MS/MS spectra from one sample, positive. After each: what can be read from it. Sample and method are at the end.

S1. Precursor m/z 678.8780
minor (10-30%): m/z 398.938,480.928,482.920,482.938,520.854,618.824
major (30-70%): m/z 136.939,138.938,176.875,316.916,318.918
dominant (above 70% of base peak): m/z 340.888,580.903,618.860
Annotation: Mass differences fit C2H4O2 to 618.860, H3PO4 to 580.903. tR 0.5 min.

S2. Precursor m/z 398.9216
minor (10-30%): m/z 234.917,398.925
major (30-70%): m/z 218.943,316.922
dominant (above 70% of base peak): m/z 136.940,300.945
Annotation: Likely inorganic or metal-containing ion. Confidence 0.80. tR 0.5 min.

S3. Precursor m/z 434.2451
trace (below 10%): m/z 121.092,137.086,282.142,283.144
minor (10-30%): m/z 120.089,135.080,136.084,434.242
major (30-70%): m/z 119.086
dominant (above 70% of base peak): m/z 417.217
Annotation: By mass alone: 119.086 C9H11+. Candidate ion formulas, none certain: C26H32N3O3+ 0.17. tR 0.6 min.

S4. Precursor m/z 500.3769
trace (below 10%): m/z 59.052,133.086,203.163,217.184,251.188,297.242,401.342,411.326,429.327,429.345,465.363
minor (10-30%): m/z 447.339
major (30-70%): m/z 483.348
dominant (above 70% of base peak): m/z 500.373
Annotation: Candidate ion formulas, none certain: C28H54NO4S+ 0.10. tR 0.6 min.

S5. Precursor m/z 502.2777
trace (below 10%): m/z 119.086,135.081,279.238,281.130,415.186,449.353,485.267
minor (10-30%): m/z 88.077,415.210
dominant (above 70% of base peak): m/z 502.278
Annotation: By mass alone: 119.086 C9H11+, 88.077 C4H10NO+. tR 0.6 min.

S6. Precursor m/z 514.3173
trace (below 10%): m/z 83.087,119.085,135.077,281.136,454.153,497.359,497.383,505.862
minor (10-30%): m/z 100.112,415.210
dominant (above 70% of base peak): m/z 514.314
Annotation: By mass alone: 119.085 C9H11+, 100.112 C6H14N+, 83.087 C6H11+. tR 0.6 min.

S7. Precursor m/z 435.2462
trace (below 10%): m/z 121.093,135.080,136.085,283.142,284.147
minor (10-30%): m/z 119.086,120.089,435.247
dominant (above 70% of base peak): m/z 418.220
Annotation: Mass differences fit NH3 to 418.220. By mass alone: 119.086 C9H11+. Candidate ion formulas, none certain: C21H36N2NaO6+ 0.17. tR 0.7 min.

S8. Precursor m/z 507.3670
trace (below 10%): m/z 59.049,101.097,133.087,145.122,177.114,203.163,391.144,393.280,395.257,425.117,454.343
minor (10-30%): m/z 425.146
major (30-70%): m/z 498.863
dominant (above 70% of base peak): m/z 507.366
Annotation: By mass alone: 133.087 C6H13O3+, 101.097 C6H13O+, 59.049 C3H7O+. Possible markers: 133.087 (polyethylene glycol unit). tR 0.7 min.

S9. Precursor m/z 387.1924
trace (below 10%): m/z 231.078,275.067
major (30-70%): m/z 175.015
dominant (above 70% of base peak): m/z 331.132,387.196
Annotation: Mass differences fit C4H8 to 331.132. Candidate ion formulas, none certain: C24H28NaO3+ 0.12. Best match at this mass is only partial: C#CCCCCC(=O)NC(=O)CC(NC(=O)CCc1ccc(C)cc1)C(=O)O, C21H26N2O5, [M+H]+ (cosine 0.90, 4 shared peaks). tR 0.8 min.

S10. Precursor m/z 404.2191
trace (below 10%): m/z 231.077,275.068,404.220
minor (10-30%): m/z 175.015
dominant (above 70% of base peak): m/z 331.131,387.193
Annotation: Likely metal adduct ion. Confidence 0.57. tR 0.8 min.

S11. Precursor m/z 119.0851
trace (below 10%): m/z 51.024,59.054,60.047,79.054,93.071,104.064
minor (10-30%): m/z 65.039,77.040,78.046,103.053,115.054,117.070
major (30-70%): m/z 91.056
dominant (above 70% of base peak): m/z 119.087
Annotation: Mass differences fit C3H6 to 77.040. By mass alone: 117.070 C9H9+, 93.071 C7H9+, 79.054 C6H7+, 77.040 C6H5+, 65.039 C5H5+. tR 0.8 min.

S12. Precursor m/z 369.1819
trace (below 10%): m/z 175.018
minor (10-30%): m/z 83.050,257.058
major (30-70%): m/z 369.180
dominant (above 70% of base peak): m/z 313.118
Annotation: Candidate ion formulas, none certain: C19H30O5P+ 0.37; C24H26NaO2+ 0.08. tR 0.8 min.

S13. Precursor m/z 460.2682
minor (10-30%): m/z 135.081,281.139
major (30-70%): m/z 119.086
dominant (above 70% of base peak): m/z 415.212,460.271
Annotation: Ion formula probably C26H38NO6+. Confidence 0.59. tR 0.9 min.
Peaks:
119.086 = C9H11+
135.081 = C9H11O+
281.139 = C15H21O5+ (C11H17NO lost)
415.212 = C24H31O6+ (C2H7N lost)
460.271 = C26H38NO6+ (precursor)

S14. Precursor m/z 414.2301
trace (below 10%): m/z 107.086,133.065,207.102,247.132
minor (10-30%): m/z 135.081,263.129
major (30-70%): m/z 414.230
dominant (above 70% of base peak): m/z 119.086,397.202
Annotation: Likely formula C24H28O5 ([M+NH4]+, ion C24H32NO5+). Confidence 0.88. tR 0.9 min.
Peaks:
107.086 = C8H11+
119.086 = C9H11+
133.065 = C9H9O+
135.081 = C9H11O+
207.102 = C12H15O3+
247.132 = C15H19O3+ (C9H13NO2 lost)
263.129 = C15H19O4+ (C9H13NO lost)
397.202 = C24H29O5+ (NH3 lost)
414.230 = C24H32NO5+ (precursor)

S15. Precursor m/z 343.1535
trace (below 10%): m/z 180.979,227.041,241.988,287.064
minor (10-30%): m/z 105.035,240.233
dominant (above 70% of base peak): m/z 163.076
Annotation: [M+H]+ of C20H22O5; best candidate, uncertain: Di(propylene glycol) dibenzoate, CC(COCC(C)OC(=O)c1ccccc1)OC(=O)c1ccccc1. A better scan would help confirm this. Confidence 0.57. tR 1.0 min.
Chance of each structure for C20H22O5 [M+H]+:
Di(propylene glycol) dibenzoate, CC(COCC(C)OC(=O)c1ccccc1)OC(=O)c1ccccc1, p=57%
2-(2-benzoyloxypropoxy)propyl benzoate, CC(COC(=O)c1ccccc1)OCC(C)OC(=O)c1ccccc1, p=10%
3-(3-benzoyloxypropoxy)propyl benzoate, O=C(OCCCOCCCOC(=O)c1ccccc1)c1ccccc1, p=9%
2-(1-benzoyloxypropan-2-yloxy)propyl benzoate, CC(COC(=O)c1ccccc1)OC(C)COC(=O)c1ccccc1, p=8%
other, p=16%
Peaks:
105.035 = C7H5O+
163.076 = C10H11O2+ (C10H12O3 lost)

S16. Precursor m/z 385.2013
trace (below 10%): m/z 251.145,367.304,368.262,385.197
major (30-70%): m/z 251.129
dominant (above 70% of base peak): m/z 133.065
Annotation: Likely formula C23H28O5 ([M+H]+, ion C23H29O5+). Confidence 0.85. tR 1.0 min.
Peaks:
133.065 = C9H9O+
251.129 = C14H19O4+ (C9H10O lost)
251.145 = C18H19O+ (C5H10O4 lost)
385.197 = C23H29O5+ (precursor)

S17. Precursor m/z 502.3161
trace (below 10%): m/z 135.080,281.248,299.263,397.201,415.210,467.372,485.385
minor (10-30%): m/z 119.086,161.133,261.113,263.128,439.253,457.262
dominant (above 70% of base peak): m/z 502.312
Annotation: Mass differences fit C2H7N to 457.262. Candidate ion formulas, none certain: C29H44NO6+ 0.80; C26H48NO6S+ 0.19. If right, neutral C29H43NO6, [M+H]+. Assuming C29H44NO6+: fragment formulas: 457.262 C27H37O6+, 415.210 C24H31O6+, 281.248 C18H33O2+, 263.128 C15H19O4+, 261.113 C15H17O4+, 161.133 C12H17+, 135.080 C9H11O+, 119.086 C9H11+. tR 1.0 min.

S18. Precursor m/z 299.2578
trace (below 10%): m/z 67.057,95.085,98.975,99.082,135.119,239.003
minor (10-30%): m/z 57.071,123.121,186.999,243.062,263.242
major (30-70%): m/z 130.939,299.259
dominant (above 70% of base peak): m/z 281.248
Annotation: Ion formula C18H35O3+; adduct and structure open. A better scan would help confirm this. tR 1.1 min.

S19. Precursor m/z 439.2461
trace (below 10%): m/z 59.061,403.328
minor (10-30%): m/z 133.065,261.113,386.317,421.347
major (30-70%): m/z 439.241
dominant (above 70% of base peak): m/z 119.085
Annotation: Ion formula probably C27H35O5+. Confidence 0.57. tR 1.1 min.
Peaks:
119.085 = C9H11+
133.065 = C9H9O+
261.113 = C15H17O4+ (C12H18O lost)

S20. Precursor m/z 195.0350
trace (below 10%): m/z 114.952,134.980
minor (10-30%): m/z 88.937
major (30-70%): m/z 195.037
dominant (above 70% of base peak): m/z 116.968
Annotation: Likely inorganic or metal-containing ion. Confidence 0.80. tR 1.1 min.

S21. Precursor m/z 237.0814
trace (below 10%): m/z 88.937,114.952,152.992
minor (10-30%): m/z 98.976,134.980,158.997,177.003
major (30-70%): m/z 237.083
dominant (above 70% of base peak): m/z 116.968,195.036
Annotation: Probably not a sample metabolite as such: calcium adduct ion, CaC8H21O3S+. Confidence 0.93. tR 1.1 min.

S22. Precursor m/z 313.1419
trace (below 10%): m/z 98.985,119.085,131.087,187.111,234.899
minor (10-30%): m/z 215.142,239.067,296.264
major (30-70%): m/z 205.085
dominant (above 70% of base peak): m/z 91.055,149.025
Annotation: Ion formula C19H21O4+; adduct and structure open. A better scan would help confirm this. tR 1.1 min.

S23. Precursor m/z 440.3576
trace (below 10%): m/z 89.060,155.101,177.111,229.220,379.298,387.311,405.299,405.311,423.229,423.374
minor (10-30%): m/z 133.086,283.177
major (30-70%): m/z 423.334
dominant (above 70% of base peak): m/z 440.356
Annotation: [M+NH4]+ of C22H46O7; a weak lead is CCCCCCCCCCOCCOCCOCCOCCOCCOCCO or something close to it. Confidence 0.59. tR 1.2 min.
Chance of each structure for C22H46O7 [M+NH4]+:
CCCCCCCCCCOCCOCCOCCOCCOCCOCCO, p=59%
CC(C)CCCCCCCOCCOCCOCCOCCOCCOCCO, p=5%
CCCCCC(CCC)COCCOCCOCCOCCOCCOCCO, p=3%
other, p=33%
Peaks:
89.060 = C4H9O2+
133.086 = C6H13O3+
283.177 = C12H27O7+ (C10H23N lost)
387.311 = C22H43O5+ (2 H2O + NH3 lost)
423.334 = C22H47O7+ (NH3 lost)
440.356 = C22H50NO7+ (precursor)

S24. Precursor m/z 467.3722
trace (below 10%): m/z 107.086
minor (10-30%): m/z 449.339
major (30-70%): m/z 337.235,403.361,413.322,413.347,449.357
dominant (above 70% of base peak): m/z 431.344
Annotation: Mass differences fit CH2O2 + H2O to 403.361. By mass alone: 107.086 C8H11+. tR 1.2 min.

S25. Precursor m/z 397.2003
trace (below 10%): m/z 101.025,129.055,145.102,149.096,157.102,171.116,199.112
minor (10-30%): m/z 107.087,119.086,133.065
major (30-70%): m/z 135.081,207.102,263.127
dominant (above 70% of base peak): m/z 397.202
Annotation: Ion formula probably C24H29O5+. Confidence 0.58. tR 1.2 min.
Chance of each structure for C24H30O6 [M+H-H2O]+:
Dimethyldibenzylidene sorbitol, Cc1ccc(C2OC3COC(c4ccc(C)c(C)c4)OC3C(C(O)CO)O2)cc1C, p=10%
Cc1cc(C)cc(C2OC3COC(c4cc(C)cc(C)c4)OC3C(C(O)CO)O2)c1, p=3%
other, p=87%
Peaks:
101.025 = C4H5O3+
107.087 = C8H11+
119.086 = C9H11+
129.055 = C6H9O3+
133.065 = C9H9O+
135.081 = C9H11O+
145.102 = C11H13+
149.096 = C10H13O+
157.102 = C12H13+
171.116 = C13H15+
199.112 = C14H15O+ (C10H14O4 lost)
207.102 = C12H15O3+ (C12H14O2 lost)
263.127 = C15H19O4+ (C9H10O lost)
397.202 = C24H29O5+ (precursor)

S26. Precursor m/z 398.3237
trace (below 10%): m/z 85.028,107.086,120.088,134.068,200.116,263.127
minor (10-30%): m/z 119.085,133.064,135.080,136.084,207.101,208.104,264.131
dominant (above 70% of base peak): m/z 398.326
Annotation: Ion formula probably C23H44NO4+. tR 1.2 min.

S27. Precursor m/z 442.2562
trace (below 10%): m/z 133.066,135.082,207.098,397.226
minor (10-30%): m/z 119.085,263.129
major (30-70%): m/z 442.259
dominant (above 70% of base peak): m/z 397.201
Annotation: Mass differences fit C2H7N to 397.201. By mass alone: 135.082 C9H11O+. tR 1.2 min.

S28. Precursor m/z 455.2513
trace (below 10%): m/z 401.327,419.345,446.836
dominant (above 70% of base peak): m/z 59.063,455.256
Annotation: Ion formula probably C26H35N2O5+. Another ion of the same compound would help confirm this. tR 1.2 min.

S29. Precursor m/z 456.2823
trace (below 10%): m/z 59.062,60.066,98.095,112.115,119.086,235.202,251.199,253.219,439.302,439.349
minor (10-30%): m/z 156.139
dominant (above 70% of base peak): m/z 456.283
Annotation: By mass alone: 119.086 C9H11+, 59.062 C2H7N2+. tR 1.2 min.

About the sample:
Organism: Homo sapiens
Run details: clinical group: no significant arthralgia, stayed on therapy; material: serum; treatment: before aromatase inhibitor therapy; method: positive mode; time: baseline
Dataset: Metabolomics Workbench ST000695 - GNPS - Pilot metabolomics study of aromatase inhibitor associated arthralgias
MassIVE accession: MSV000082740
